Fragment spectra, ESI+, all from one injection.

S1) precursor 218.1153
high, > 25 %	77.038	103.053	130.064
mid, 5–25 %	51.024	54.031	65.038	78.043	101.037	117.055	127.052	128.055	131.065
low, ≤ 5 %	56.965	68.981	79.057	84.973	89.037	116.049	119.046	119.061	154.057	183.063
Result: Likely formula C13H15NO2 ([M+H]+, ion C13H16NO2+). Observed at 44 s.
Peak formulas, by exact mass: m/z 130.064 C9H8N+ | m/z 103.053 C8H7+ | m/z 101.037 C8H5+ | m/z 77.038 C6H5+ | m/z 65.038 C5H5+ | m/z 51.024 C4H3+

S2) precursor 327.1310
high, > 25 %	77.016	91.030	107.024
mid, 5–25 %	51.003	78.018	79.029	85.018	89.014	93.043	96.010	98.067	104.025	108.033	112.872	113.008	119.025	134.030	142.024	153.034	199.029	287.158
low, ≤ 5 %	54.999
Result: [M+H]+ of C18H18N2O4; a weak lead is O=C1NC(Cc2ccc(O)cc2)C(=O)NC1Cc1ccc(O)cc1 or something close to it. A better scan would help confirm this. Observed at 62 s.
Possible structures for C18H18N2O4 [M+H]+ (probability): O=C1NC(Cc2ccc(O)cc2)C(=O)NC1Cc1ccc(O)cc1, p=0.69 | 3,6-bis[(2-hydroxyphenyl)methyl]piperazine-2,5-dione, O=C1NC(Cc2ccccc2O)C(=O)NC1Cc1ccccc1O, p=0.03 | none of these, p=0.28
Peak formulas, by exact mass: m/z 107.024 C5H3N2O+ | m/z 93.043 C5H5N2+ | m/z 91.030 C5H3N2+ | m/z 79.029 C4H3N2+

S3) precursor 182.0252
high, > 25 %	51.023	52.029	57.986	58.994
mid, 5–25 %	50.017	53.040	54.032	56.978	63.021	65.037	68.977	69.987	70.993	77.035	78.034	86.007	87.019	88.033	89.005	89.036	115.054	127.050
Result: Likely formula C8H7NO2S ([M+H]+, ion C8H8NO2S+). A better scan would help confirm this. Observed at 79 s.
Peak formulas, by exact mass: m/z 89.005 C3H5OS+ | m/z 86.007 C3H4NS+ | m/z 78.034 C5H4N+ | m/z 70.993 C3H3S+ | m/z 65.037 C5H5+ | m/z 58.994 C2H3S+ | m/z 56.978 C2HS+ | m/z 54.032 C3H4N+ | m/z 53.040 C4H5+ | m/z 51.023 C4H3+

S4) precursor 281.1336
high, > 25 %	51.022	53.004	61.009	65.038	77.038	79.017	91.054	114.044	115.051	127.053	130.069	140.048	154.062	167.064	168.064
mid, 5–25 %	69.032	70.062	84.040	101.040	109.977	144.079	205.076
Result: Low-mass fragments fit 91.054 C7H7+. Possible markers: 91.054 (benzyl or tropylium). Observed at 101 s.

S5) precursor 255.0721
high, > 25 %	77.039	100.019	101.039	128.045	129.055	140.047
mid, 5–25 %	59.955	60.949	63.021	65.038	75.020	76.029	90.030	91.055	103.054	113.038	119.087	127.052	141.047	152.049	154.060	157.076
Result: Low-mass fragments fit 103.054 C8H7+, 101.039 C8H5+, 77.039 C6H5+. Observed at 108 s.

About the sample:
Organism or sample type: Antarctic bacteria
MS platform: Agilent QTOF
Medium: IMA
Title: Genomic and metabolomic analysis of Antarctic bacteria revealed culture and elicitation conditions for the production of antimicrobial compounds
Tags: Metabolome, Antarctic, Bacteria
